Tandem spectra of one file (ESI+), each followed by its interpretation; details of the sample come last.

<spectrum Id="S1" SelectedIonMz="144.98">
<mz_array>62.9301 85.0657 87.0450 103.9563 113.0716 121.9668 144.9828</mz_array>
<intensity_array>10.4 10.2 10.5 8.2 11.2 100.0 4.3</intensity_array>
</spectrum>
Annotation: Unassigned. It comes off at 2.3 min.

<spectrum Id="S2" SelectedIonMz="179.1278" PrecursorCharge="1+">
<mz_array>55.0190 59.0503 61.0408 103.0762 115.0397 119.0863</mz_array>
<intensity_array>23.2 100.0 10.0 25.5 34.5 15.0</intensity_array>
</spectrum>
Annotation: By mass alone: 103.0762 C5H11O2+, 59.0503 C3H7O+. It comes off at 1.5 min.

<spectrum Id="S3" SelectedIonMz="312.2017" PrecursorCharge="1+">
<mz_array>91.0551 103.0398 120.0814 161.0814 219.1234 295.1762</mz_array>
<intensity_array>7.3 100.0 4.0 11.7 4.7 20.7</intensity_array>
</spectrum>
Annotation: By mass alone: 103.0398 C4H7O3+, 91.0551 C7H7+. It comes off at 2.4 min.

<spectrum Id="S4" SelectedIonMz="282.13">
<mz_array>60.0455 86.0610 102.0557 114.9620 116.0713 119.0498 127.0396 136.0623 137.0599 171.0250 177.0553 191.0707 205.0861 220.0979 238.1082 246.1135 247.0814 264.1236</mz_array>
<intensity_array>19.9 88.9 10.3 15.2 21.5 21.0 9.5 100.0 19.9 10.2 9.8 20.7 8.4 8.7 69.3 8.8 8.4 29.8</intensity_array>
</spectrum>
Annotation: By mass alone: 127.0396 C6H7O3+, 116.0713 C5H10NO2+, 102.0557 C4H8NO2+, 86.0610 C4H8NO+, 60.0455 C2H6NO+. It comes off at 2.3 min.

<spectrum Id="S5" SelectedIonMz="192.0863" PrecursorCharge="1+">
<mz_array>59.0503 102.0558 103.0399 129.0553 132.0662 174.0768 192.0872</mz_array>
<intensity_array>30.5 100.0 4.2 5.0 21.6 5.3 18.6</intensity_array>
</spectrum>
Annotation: By mass alone: 132.0662 C5H10NO3+, 129.0553 C6H9O3+, 102.0558 C4H8NO2+. It comes off at 1.7 min.

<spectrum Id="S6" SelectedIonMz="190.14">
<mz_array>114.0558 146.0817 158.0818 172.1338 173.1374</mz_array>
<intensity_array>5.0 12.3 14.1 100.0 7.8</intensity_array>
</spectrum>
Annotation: Unknown. It comes off at 2.1 min.

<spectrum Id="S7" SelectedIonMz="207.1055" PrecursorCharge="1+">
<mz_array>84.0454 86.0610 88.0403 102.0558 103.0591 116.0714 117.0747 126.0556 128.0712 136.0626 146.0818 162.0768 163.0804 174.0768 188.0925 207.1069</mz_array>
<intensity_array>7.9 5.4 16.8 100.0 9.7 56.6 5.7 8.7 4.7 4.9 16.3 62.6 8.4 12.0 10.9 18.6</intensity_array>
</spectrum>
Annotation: The ion is C8H16NO5+. The selected precursor is its M+1 isotope peak. It comes off at 1.9 min.

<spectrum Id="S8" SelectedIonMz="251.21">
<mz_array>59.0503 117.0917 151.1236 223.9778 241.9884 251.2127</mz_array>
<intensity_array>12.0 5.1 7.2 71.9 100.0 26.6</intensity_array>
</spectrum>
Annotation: By mass alone: 59.0503 C3H7O+. It comes off at 1.5 min.

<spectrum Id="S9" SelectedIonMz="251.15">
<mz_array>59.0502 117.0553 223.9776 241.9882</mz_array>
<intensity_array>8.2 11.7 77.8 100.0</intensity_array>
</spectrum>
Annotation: By mass alone: 117.0553 C5H9O3+, 59.0502 C3H7O+. It comes off at 2.6 min.

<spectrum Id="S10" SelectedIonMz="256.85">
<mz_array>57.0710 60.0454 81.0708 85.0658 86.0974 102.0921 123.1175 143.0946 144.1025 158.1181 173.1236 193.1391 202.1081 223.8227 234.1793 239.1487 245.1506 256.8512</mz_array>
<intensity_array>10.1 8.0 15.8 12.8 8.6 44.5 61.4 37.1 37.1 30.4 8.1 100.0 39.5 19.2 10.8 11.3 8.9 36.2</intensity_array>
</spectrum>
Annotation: Unknown. It comes off at 2.2 min.

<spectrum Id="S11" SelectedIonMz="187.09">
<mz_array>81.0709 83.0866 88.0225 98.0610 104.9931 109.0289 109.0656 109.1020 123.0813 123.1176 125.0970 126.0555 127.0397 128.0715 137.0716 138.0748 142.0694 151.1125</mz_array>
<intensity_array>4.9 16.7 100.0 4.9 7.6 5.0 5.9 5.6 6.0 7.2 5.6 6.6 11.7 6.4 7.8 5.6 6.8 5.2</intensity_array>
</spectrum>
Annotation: By mass alone: 151.1125 C10H15O+, 125.0970 C8H13O+, 123.1176 C9H15+, 123.0813 C8H11O+, 109.1020 C8H13+, 109.0656 C7H9O+, 83.0866 C6H11+. It comes off at 1.7 min.

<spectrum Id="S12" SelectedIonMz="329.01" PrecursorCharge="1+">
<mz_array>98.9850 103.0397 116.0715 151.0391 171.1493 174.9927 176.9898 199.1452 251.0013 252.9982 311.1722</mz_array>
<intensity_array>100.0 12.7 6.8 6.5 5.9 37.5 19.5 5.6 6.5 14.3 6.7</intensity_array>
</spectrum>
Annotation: By mass alone: 116.0715 C5H10NO2+, 103.0397 C4H7O3+. It comes off at 3.0 min.

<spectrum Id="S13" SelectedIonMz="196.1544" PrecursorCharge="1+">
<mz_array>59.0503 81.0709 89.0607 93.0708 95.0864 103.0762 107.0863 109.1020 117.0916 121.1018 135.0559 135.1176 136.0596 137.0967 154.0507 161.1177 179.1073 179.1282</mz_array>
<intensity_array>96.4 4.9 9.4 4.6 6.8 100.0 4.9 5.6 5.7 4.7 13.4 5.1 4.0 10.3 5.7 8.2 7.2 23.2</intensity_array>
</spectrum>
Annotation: No annotation. It comes off at 1.5 min.

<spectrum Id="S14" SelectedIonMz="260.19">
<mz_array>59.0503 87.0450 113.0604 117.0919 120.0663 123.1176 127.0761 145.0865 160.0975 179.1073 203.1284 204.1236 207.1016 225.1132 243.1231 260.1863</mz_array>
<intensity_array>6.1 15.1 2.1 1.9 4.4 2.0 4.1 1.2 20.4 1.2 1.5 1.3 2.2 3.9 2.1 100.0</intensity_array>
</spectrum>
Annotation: By mass alone: 123.1176 C9H15+, 59.0503 C3H7O+. It comes off at 2.0 min.

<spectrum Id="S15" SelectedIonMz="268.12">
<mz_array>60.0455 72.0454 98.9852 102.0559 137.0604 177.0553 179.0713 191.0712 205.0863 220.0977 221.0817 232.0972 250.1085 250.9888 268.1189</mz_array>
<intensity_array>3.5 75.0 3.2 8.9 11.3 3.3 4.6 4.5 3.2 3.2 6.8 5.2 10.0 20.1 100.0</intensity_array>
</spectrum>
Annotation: By mass alone: 102.0559 C4H8NO2+, 72.0454 C3H6NO+. It comes off at 2.1 min.

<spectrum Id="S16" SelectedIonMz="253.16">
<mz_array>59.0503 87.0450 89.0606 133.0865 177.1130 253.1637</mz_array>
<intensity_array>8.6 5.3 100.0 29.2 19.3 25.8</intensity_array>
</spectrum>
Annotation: By mass alone: 89.0606 C4H9O2+, 59.0503 C3H7O+. It comes off at 1.5 min.

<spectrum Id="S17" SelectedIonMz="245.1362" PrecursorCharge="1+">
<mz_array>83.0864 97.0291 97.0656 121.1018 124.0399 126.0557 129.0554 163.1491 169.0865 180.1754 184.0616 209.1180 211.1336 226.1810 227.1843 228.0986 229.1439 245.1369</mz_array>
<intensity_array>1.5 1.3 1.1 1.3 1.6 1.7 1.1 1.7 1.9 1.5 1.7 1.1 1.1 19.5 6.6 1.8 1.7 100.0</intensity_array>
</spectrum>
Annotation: By mass alone: 121.1018 C9H13+, 83.0864 C6H11+. It comes off at 1.5 min.

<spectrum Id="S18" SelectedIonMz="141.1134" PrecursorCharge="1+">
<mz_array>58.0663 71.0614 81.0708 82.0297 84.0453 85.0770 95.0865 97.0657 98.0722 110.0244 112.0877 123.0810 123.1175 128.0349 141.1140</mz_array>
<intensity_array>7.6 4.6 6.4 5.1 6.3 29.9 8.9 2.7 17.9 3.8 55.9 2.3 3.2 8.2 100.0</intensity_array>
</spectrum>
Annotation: By mass alone: 85.0770 C4H9N2+, 71.0614 C3H7N2+, 58.0663 C3H8N+. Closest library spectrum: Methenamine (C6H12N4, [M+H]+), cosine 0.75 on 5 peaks; too weak to name it. It comes off at 1.5 min.

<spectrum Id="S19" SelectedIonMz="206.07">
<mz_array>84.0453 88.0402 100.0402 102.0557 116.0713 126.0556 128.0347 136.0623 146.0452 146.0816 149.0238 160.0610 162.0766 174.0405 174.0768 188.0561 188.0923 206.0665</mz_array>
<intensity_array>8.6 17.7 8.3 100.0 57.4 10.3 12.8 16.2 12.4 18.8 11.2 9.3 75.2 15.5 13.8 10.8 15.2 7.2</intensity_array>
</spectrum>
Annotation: By mass alone: 126.0556 C6H8NO2+, 116.0713 C5H10NO2+, 102.0557 C4H8NO2+, 100.0402 C4H6NO2+, 88.0402 C3H6NO2+, 84.0453 C4H6NO+. It comes off at 2.3 min.

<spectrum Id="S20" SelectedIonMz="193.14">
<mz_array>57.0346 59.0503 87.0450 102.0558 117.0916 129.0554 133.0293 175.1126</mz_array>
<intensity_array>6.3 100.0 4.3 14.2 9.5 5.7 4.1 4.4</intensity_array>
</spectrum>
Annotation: By mass alone: 59.0503 C3H7O+. It comes off at 1.7 min.

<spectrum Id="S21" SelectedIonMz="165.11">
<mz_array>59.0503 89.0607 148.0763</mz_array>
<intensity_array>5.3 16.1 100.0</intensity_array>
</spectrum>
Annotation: By mass alone: 89.0607 C4H9O2+. It comes off at 1.8 min.

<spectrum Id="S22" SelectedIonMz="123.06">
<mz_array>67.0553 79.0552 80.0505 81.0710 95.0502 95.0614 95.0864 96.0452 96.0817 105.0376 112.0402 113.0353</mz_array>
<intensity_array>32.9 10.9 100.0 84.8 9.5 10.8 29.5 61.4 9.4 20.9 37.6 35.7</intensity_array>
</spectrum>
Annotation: Not annotated. It comes off at 2.0 min.

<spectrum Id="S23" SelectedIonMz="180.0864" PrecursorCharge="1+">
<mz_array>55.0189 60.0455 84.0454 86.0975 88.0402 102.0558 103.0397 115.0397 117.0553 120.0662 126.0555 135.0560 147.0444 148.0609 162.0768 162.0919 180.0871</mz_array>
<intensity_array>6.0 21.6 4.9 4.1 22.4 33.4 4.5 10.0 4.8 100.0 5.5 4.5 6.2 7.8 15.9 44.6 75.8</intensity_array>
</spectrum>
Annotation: By mass alone: 120.0662 C4H10NO3+, 102.0558 C4H8NO2+, 88.0402 C3H6NO2+, 60.0455 C2H6NO+. It comes off at 2.2 min.

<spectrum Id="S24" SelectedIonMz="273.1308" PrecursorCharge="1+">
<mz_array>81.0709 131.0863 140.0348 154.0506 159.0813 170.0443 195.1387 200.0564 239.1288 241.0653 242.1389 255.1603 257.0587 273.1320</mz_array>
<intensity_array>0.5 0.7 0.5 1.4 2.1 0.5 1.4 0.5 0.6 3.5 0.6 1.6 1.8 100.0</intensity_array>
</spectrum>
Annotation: By mass alone: 131.0863 C10H11+, 81.0709 C6H9+. It comes off at 1.7 min.

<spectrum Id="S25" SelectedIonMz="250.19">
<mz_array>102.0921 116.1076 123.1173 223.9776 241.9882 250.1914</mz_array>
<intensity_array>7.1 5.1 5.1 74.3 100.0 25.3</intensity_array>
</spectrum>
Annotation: By mass alone: 123.1173 C9H15+, 116.1076 C6H14NO+, 102.0921 C5H12NO+. It comes off at 2.3 min.

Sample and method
Organism or sample type: Avena barbata
Mass spectrometer: Q Exactive
Preparation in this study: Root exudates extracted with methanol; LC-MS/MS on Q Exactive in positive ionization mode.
Extract: methanol
Method: positive mode, MS/MS, Q Exactive
Material: root exudate
Setting: hydroponic culture
Time: 6 weeks
Title: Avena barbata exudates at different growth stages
